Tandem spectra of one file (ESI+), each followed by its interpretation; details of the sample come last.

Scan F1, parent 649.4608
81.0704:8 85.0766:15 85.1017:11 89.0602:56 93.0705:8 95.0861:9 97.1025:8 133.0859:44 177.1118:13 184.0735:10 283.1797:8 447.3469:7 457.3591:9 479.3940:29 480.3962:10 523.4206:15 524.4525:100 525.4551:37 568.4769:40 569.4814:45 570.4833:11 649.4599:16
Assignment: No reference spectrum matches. No confident formula. Small ions: 95.0861 C7H11+, 93.0705 C7H9+, 89.0602 C4H9O2+, 85.1017 C6H13+, 85.0766 C4H9N2+, 81.0704 C6H9+. Possible markers: 89.0602 (polyethylene glycol unit). RT 365 s.

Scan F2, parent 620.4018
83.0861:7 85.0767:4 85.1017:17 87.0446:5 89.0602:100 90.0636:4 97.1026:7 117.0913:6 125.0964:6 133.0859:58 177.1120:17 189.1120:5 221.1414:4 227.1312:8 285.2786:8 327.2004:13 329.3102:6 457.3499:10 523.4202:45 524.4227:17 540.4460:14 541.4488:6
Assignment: Likely CCCCCCCCCCCCCCOCCOCCOCCOCCOCCOCCOCCOS(=O)(=O)O or a close isomer (C28H58O11S, [M+NH4]+). Class: Organic sulfuric acids and derivatives. Confidence 0.70. RT 366 s.
Candidates for C28H58O11S [M+NH4]+, with the chance of each: CCCCCCCCCCCCCCOCCOCCOCCOCCOCCOCCOCCOS(=O)(=O)O (70%); none of these (30%)
Peak assignments: 83.0861 C6H11+; 85.1017 C6H13+; 87.0446 C4H7O2+; 89.0602 C4H9O2+; 117.0913 C6H13O2+; 177.1120 C8H17O4+; 189.1120 C9H17O4+; 285.2786 C18H37O2+; 523.4202 C28H59O8+

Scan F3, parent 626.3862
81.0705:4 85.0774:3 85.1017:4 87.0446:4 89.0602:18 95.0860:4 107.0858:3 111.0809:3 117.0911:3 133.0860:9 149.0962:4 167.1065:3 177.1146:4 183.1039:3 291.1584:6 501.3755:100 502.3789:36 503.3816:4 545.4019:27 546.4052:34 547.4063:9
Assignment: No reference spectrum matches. No confident formula. Small ions: 89.0602 C4H9O2+. Possible markers: 89.0602 (polyethylene glycol unit). RT 366 s.

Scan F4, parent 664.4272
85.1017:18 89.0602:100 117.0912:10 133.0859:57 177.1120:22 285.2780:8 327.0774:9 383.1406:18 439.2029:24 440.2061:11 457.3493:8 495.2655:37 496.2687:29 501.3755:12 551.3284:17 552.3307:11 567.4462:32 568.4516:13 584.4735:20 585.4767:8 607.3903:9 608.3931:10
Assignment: Likely formula C30H62O12S ([M+NH4]+, ion C30H66NO12S+). Class: Organic sulfuric acids and derivatives. Confidence 0.89. RT 366 s.
Candidates for C30H62O12S [M+NH4]+, with the chance of each: CCCCCCCCCCCCCCOCCOCCOCCOCCOCCOCCOCCOCCOS(=O)(=O)O (50%); none of these (50%)
Peak assignments: 85.1017 C6H13+; 89.0602 C4H9O2+; 117.0912 C6H13O2+; 177.1120 C8H17O4+; 285.2780 C18H37O2+; 567.4462 C30H63O9+

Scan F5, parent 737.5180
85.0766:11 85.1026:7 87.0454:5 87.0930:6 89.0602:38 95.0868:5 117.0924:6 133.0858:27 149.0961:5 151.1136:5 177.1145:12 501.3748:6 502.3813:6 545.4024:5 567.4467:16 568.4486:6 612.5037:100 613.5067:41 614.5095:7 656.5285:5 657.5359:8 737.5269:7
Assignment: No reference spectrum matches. No confident formula. Small ions: 89.0602 C4H9O2+, 85.0766 C4H9N2+. Possible markers: 89.0602 (polyethylene glycol unit). RT 366 s.

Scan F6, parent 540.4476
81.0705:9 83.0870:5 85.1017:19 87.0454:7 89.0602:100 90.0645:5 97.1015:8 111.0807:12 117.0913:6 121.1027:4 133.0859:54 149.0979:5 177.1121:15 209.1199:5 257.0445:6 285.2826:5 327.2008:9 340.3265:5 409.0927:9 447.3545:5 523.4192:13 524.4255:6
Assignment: Best ion formula, uncertain: C28H62NO8+. Confidence 0.58. RT 367 s.
Candidates for C28H58O8 [M+NH4]+, with the chance of each: CCCCCCCCCCCCCCOCCOCCOCCOCCOCCOCCOCCO (38%); none of these (62%)
Peak assignments: 81.0705 C6H9+; 85.1017 C6H13+; 97.1015 C7H13+; 111.0807 C7H11O+; 117.0913 C6H13O2+; 327.2008 C14H31O8+; 523.4192 C28H59O8+

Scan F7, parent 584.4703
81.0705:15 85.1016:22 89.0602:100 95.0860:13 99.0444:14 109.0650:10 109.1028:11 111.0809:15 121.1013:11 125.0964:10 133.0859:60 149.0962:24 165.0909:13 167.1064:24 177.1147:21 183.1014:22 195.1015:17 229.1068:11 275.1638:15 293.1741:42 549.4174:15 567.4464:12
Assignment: Ion formula C30H66NO9+; adduct and structure open. Class: Organooxygen compounds. A better scan would help confirm this. Confidence 0.90. RT 367 s.
Peak assignments: 81.0705 C6H9+; 85.1016 C6H13+; 89.0602 C4H9O2+; 95.0860 C7H11+; 99.0444 C5H7O2+; 109.0650 C7H9O+; 111.0809 C7H11O+; 165.0909 C10H13O2+; 167.1064 C10H15O2+; 177.1147 C11H15NO+•; 183.1014 C10H15O3+; 195.1015 C11H15O3+; 229.1068 C11H17O5+; 275.1638 C17H23O3+; 293.1741 C17H25O4+; 567.4464 C30H63O9+

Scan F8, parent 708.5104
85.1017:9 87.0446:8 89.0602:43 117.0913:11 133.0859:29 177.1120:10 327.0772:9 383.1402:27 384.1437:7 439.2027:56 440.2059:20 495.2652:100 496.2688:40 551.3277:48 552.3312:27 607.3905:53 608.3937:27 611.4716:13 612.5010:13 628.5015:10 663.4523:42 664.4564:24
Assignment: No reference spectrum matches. No confident formula. Mass differences fit C2H7N to 663.4523. Small ions: 117.0913 C6H13O2+, 89.0602 C4H9O2+, 87.0446 C4H7O2+, 85.1017 C6H13+. Possible markers: 89.0602 (polyethylene glycol unit). RT 368 s.

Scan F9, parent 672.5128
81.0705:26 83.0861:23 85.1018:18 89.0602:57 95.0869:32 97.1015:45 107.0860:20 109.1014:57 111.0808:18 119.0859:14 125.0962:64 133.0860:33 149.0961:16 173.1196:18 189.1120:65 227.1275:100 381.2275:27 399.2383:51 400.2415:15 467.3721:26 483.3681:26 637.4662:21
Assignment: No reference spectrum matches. No confident formula. Small ions: 119.0859 C9H11+, 111.0808 C7H11O+, 109.1014 C8H13+, 107.0860 C8H11+, 97.1015 C7H13+, 89.0602 C4H9O2+, 85.1018 C6H13+, 83.0861 C6H11+, 81.0705 C6H9+. Possible markers: 89.0602 (polyethylene glycol unit). RT 368 s.

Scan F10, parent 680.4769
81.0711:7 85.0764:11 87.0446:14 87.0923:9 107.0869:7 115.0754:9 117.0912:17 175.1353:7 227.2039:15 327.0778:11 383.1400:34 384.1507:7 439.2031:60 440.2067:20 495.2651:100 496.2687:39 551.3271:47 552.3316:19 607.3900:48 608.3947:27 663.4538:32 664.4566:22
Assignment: [M+NH4]+ of C42H63O4P, probably Tris(2,4-di-tert-butylphenyl)phosphate, CC(C)(C)c1ccc(OP(=O)(Oc2ccc(C(C)(C)C)cc2C(C)(C)C)Oc2ccc(C(C)(C)C)cc2C(C)(C)C)c(C(C)(C)C)c1. Class: Organic phosphoric acids and derivatives. Confidence 0.82. RT 370 s.
Candidates for C42H63O4P [M+NH4]+, with the chance of each: Tris(2,4-di-tert-butylphenyl)phosphate, CC(C)(C)c1ccc(OP(=O)(Oc2ccc(C(C)(C)C)cc2C(C)(C)C)Oc2ccc(C(C)(C)C)cc2C(C)(C)C)c(C(C)(C)C)c1 (82%); none of these (18%)
Peak assignments: 327.0778 C18H16O4P+; 383.1400 C22H24O4P+; 439.2031 C26H32O4P+; 495.2651 C30H40O4P+; 551.3271 C34H48O4P+; 607.3900 C38H56O4P+; 663.4538 C42H64O4P+

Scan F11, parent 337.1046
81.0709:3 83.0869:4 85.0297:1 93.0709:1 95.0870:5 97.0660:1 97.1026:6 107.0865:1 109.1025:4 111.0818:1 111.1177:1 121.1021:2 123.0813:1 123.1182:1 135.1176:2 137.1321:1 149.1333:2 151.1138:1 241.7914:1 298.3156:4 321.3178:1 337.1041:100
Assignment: Ion formula C18H18NaO5+; adduct and structure open. This ion alone may not settle the call. RT 370 s.

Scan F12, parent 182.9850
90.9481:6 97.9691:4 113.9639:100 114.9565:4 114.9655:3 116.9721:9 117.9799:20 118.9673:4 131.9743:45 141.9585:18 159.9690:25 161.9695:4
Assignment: Reads as inorganic or metal-containing ion. Confidence 0.80. RT 370 s.

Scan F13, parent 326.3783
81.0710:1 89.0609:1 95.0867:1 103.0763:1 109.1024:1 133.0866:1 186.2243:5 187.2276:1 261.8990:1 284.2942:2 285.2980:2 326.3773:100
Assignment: Best ion formula, uncertain: C22H48N+. RT 371 s.

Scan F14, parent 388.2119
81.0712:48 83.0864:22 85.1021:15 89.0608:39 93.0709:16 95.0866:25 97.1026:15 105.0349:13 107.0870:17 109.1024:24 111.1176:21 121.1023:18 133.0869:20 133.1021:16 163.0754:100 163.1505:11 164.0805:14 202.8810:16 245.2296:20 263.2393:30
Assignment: Best ion formula, uncertain: C22H30NO5+. A better scan would help confirm this. RT 372 s.

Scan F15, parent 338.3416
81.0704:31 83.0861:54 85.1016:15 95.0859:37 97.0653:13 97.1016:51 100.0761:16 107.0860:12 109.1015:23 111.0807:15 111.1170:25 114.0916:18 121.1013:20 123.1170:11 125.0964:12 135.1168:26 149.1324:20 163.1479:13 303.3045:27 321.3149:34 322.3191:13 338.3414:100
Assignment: Likely formula C22H43NO ([M+H]+, ion C22H44NO+). Class: Fatty Acyls. Confidence 0.97. RT 373 s.
Peak assignments: 81.0704 C6H9+; 83.0861 C6H11+; 85.1016 C6H13+; 95.0859 C7H11+; 97.0653 C6H9O+; 97.1016 C7H13+; 100.0761 C5H10NO+; 107.0860 C8H11+; 109.1015 C8H13+; 111.0807 C7H11O+; 111.1170 C8H15+; 114.0916 C6H12NO+; 123.1170 C9H15+; 135.1168 C10H15+; 149.1324 C11H17+; 163.1479 C12H19+; 303.3045 C22H39+; 321.3149 C22H41O+; 338.3414 C22H44NO+ (precursor)

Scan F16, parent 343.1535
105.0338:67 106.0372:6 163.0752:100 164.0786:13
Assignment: [M+H]+ of C20H22O5; best candidate, uncertain: Di(propylene glycol) dibenzoate, CC(COCC(C)OC(=O)c1ccccc1)OC(=O)c1ccccc1. Class: Benzene and substituted derivatives. Confidence 0.61. RT 375 s.
Candidates for C20H22O5 [M+H]+, with the chance of each: Di(propylene glycol) dibenzoate, CC(COCC(C)OC(=O)c1ccccc1)OC(=O)c1ccccc1 (61%); 2-(2-benzoyloxypropoxy)propyl benzoate, CC(COC(=O)c1ccccc1)OCC(C)OC(=O)c1ccccc1 (11%); 3-(3-benzoyloxypropoxy)propyl benzoate, O=C(OCCCOCCCOC(=O)c1ccccc1)c1ccccc1 (10%); 2-(1-benzoyloxypropan-2-yloxy)propyl benzoate, CC(COC(=O)c1ccccc1)OC(C)COC(=O)c1ccccc1 (9%); none of these (9%)
Peak assignments: 105.0338 C7H5O+; 163.0752 C10H11O2+

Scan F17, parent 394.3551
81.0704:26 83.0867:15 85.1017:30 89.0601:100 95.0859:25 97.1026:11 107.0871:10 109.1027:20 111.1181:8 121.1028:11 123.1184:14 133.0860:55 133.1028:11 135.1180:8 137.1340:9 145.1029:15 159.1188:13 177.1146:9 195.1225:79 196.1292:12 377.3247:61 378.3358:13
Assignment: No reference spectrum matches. No confident formula. Small ions: 95.0859 C7H11+, 89.0601 C4H9O2+, 85.1017 C6H13+, 81.0704 C6H9+. Possible markers: 89.0601 (polyethylene glycol unit). RT 377 s.

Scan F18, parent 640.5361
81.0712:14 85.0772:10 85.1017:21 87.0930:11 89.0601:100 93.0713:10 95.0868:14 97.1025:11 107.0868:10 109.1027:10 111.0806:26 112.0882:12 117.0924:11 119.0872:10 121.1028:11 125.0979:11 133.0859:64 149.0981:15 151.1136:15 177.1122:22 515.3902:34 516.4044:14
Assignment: Likely formula C34H70O9 ([M+NH4]+, ion C34H74NO9+). Class: Organooxygen compounds. Confidence 0.75. RT 378 s.
Candidates for C34H70O9 [M+NH4]+, with the chance of each: CCCCCCCCCCCCCCCCCCOCCOCCOCCOCCOCCOCCOCCOCCO (48%); none of these (52%)
Peak assignments: 85.1017 C6H13+; 111.0806 C7H11O+

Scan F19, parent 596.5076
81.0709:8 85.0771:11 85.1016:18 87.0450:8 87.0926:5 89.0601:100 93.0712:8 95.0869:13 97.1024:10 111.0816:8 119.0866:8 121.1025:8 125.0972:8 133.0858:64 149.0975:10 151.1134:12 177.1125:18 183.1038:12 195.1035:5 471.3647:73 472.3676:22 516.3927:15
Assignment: [M+NH4]+ of C32H66O8; a weak lead is CCCCCCCCCCCCCCCCCCOCCOCCOCCOCCOCCOCCOCCO or something close to it. Class: Organooxygen compounds. A better scan would help confirm this. Confidence 0.61. RT 379 s.
Candidates for C32H66O8 [M+NH4]+, with the chance of each: CCCCCCCCCCCCCCCCCCOCCOCCOCCOCCOCCOCCOCCO (61%); none of these (39%)
Peak assignments: 85.1016 C6H13+; 87.0450 C4H7O2+

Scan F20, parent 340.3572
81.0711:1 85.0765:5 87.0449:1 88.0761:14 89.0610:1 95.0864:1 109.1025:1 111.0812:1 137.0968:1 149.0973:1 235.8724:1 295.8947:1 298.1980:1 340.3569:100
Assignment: Best ion formula, uncertain: C22H46NO+. A better scan would help confirm this. Confidence 0.73. RT 381 s.
Candidates for C22H45NO [M+H]+, with the chance of each: Docosanamide, CCCCCCCCCCCCCCCCCCCCCC(N)=O (9%); 4-octadecylmorpholine, CCCCCCCCCCCCCCCCCCN1CCOCC1 (4%); none of these (87%)
Peak assignments: 88.0761 C4H10NO+; 95.0864 C7H11+; 111.0812 C7H11O+; 340.3569 C22H46NO+ (precursor)

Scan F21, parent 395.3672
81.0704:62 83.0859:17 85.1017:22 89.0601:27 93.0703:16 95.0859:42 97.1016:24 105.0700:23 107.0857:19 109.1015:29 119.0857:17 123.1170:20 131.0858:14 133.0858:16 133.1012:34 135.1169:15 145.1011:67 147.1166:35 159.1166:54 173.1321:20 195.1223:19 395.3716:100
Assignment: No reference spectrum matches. No confident formula. Small ions: 173.1321 C13H17+, 159.1166 C12H15+, 147.1166 C11H15+, 145.1011 C11H13+, 135.1169 C10H15+, 131.0858 C10H11+, 123.1170 C9H15+, 119.0857 C9H11+, 109.1015 C8H13+, 107.0857 C8H11+, 105.0700 C8H9+, 97.1016 C7H13+, 95.0859 C7H11+, 93.0703 C7H9+, 89.0601 C4H9O2+, 85.1017 C6H13+, 83.0859 C6H11+, 81.0704 C6H9+. Possible markers: 89.0601 (polyethylene glycol unit). RT 382 s.

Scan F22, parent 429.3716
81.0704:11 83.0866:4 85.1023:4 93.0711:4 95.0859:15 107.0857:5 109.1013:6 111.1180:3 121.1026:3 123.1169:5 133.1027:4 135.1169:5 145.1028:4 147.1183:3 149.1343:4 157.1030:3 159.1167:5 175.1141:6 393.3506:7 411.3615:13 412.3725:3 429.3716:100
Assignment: [M+H]+ of C29H48O2; a weak lead is CCC(CCC(C)C1CCC2C3C(=O)C=C4CC(O)CCC4(C)C3CCC12C)C(C)C or something close to it. Class: Steroids and steroid derivatives. Confidence 0.50. RT 383 s.
Candidates for C29H48O2 [M+H]+, with the chance of each: CCC(CCC(C)C1CCC2C3C(=O)C=C4CC(O)CCC4(C)C3CCC12C)C(C)C (24%); 6alpha-hydroxystigmast-4-en-3-one, CCC(CCC(C)C1CCC2C3CC(O)C4=CC(=O)CCC4(C)C3CCC12C)C(C)C (10%); CCC(CCC(C)C1CCC2C3C(C=O)=C4CC(O)CCC4(C)C3CCC12C)C(C)C (5%); none of these (61%)
Peak assignments: 81.0704 C6H9+; 95.0859 C7H11+; 107.0857 C8H11+; 109.1013 C8H13+; 123.1169 C9H15+; 135.1169 C10H15+; 159.1167 C12H15+; 393.3506 C29H45+; 411.3615 C29H47O+; 429.3716 C29H49O2+ (precursor)

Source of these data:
Listed for the study as a whole: Homo sapiens, environmental samples
Instrument: Orbitrap (Q-Exactive)
Preparation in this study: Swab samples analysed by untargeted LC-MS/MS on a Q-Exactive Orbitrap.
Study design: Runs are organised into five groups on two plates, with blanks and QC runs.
Material: swab
Repository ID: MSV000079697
